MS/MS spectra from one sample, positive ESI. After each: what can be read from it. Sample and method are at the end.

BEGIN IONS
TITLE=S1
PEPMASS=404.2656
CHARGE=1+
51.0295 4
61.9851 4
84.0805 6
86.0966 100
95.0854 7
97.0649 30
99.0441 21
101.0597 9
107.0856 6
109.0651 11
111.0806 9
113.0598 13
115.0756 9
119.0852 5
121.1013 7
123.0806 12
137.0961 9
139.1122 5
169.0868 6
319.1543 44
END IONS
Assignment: Best ion formula, uncertain: C20H38NO7+. This scan alone may not settle the call. Retention time: 4.2 min.
Peak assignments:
m/z 95.0854 C7H11+
m/z 97.0649 C6H9O+
m/z 99.0441 C5H7O2+
m/z 101.0597 C5H9O2+
m/z 107.0856 C8H11+
m/z 109.0651 C7H9O+
m/z 111.0806 C7H11O+
m/z 113.0598 C6H9O2+
m/z 115.0756 C6H11O2+
m/z 119.0852 C9H11+
m/z 121.1013 C9H13+
m/z 137.0961 C9H13O+
m/z 139.1122 C9H15O+
m/z 169.0868 C9H13O3+

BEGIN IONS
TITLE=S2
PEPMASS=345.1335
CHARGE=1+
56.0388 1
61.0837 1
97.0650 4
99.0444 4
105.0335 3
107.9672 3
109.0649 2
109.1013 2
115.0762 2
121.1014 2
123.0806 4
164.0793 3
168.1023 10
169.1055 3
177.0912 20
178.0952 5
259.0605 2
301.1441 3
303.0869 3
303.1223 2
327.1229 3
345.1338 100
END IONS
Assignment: C19H21O6+; most likely C19H20O6 as [M+H]+. No structure assigned. This scan alone may not settle the call. Retention time: 5.2 min.
Peak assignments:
m/z 97.0650 C6H9O+
m/z 99.0444 C5H7O2+
m/z 105.0335 C7H5O+
m/z 109.0649 C7H9O+
m/z 109.1013 C8H13+
m/z 115.0762 C6H11O2+
m/z 121.1014 C9H13+
m/z 177.0912 C11H13O2+
m/z 259.0605 C14H11O5+ (loss of C5H10O)
m/z 301.1441 C18H21O4+ (loss of CO2)
m/z 303.0869 C16H15O6+ (loss of C3H6)
m/z 327.1229 C19H19O5+ (loss of H2O)
m/z 345.1338 C19H21O6+ precursor

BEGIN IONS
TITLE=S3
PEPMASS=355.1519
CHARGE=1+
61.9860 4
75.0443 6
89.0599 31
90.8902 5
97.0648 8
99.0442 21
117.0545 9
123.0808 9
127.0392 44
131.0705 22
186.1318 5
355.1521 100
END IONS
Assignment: C19H24NaO5+; most likely C19H24O5 as [M+Na]+. No structure assigned. Another ion of the same compound would help confirm this. Retention time: 5.0 min.
Peak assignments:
m/z 75.0443 C3H7O2+
m/z 97.0648 C6H9O+
m/z 99.0442 C5H7O2+
m/z 117.0545 C5H9O3+
m/z 127.0392 C6H7O3+
m/z 131.0705 C6H11O3+
m/z 355.1521 C19H24NaO5+ precursor

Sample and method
Sample origin: Homo sapiens
MS platform: Q Exactive
Preparation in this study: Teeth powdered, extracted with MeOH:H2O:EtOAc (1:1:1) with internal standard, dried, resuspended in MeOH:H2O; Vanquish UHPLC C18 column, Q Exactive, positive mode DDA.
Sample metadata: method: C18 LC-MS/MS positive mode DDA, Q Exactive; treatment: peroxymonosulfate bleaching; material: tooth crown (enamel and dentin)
Title: phase 3 300 human teeth samples
